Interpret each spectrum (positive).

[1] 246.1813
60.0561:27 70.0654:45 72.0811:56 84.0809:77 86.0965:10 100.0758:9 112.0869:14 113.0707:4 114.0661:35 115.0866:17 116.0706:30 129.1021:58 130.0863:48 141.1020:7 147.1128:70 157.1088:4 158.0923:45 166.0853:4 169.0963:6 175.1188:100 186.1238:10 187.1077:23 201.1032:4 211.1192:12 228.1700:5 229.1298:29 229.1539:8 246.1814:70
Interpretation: Best ion formula, uncertain: C11H24N3O3+. This spectrum alone may not be enough to confirm it. (p = 0.73). RT = 0.9 min.
Assigned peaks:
  246.1814 precursor
  229.1539 C11H21N2O3+ (NH3 lost)
  228.1700 C11H22N3O2+ (H2O lost)
  187.1077 C8H15N2O3+ (C3H9N lost)
  186.1238 C8H16N3O2+ (C3H8O lost)
  169.0963 C8H13N2O2+ (C3H11NO lost)
  158.0923 C6H12N3O2+ (C5H12O lost)
  147.1128 C6H15N2O2+ (C5H9NO lost)
  141.1020 C7H13N2O+
  130.0863 C6H12NO2+
  129.1021 C6H13N2O+
  116.0706 C5H10NO2+
  115.0866 C5H11N2O+
  114.0661 C4H8N3O+
  113.0707 C5H9N2O+
  112.0869 C5H10N3+
  100.0758 C5H10NO+
  86.0965 C5H12N+
  84.0809 C5H10N+
  72.0811 C4H10N+
  70.0654 C4H8N+

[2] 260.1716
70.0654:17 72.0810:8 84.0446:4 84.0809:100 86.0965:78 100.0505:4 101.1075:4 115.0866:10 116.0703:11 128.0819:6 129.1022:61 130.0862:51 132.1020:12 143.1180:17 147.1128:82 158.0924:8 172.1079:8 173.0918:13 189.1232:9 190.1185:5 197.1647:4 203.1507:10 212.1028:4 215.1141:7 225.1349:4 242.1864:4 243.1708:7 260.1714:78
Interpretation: C10H22N5O3+; most likely C10H21N5O3 as [M+H]+. No structure assigned. Class: Carboxylic acids and derivatives. (p = 0.75). RT = 0.9 min.
Assigned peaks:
  260.1714 precursor
  225.1349 C10H17N4O2+ (H2O + NH3 lost)
  215.1141 C8H15N4O3+ (C2H7N lost)
  203.1507 C8H19N4O2+ (C2H3NO lost)
  190.1185 C7H16N3O3+ (C3H6N2 lost)
  189.1232 C8H17N2O3+ (C2H5N3 lost)
  173.0918 C7H13N2O3+ (C3H9N3 lost)
  172.1079 C7H14N3O2+ (C3H8N2O lost)
  158.0924 C6H12N3O2+
  147.1128 C6H15N2O2+
  143.1180 C7H15N2O+
  132.1020 C6H14NO2+
  130.0862 C6H12NO2+
  129.1022 C6H13N2O+
  128.0819 C5H10N3O+
  116.0703 C5H10NO2+
  115.0866 C5H11N2O+
  101.1075 C5H13N2+
  100.0505 C3H6N3O+
  86.0965 C5H12N+
  84.0809 C5H10N+
  84.0446 C4H6NO+
  72.0810 C4H10N+
  70.0654 C4H8N+

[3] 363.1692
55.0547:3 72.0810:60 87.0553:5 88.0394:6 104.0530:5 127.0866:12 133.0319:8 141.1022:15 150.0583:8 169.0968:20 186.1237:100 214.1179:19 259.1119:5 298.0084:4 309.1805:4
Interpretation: [M+H]+ of C14H26N4O5S; a weak lead is Asn-Val-Met, CSCCC(NC(=O)C(NC(=O)C(N)CC(N)=O)C(C)C)C(=O)O or something close to it. Class: Polypeptides. (p = 0.60). RT = 0.9 min.
Assigned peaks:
  259.1119 C11H19N2O3S+
  214.1179 C9H16N3O3+
  186.1237 C8H16N3O2+
  169.0968 C8H13N2O2+
  150.0583 C5H12NO2S+
  141.1022 C7H13N2O+
  133.0319 C5H9O2S+
  127.0866 C6H11N2O+
  104.0530 C4H10NS+
  88.0394 C3H6NO2+
  87.0553 C3H7N2O+
  72.0810 C4H10N+
Chance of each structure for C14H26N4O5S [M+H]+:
  Asn-Val-Met, CSCCC(NC(=O)C(NC(=O)C(N)CC(N)=O)C(C)C)C(=O)O 0.60
  not listed 0.40

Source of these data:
Source given for the study: environmental samples
Mass spectrometer: Q Exactive
Method: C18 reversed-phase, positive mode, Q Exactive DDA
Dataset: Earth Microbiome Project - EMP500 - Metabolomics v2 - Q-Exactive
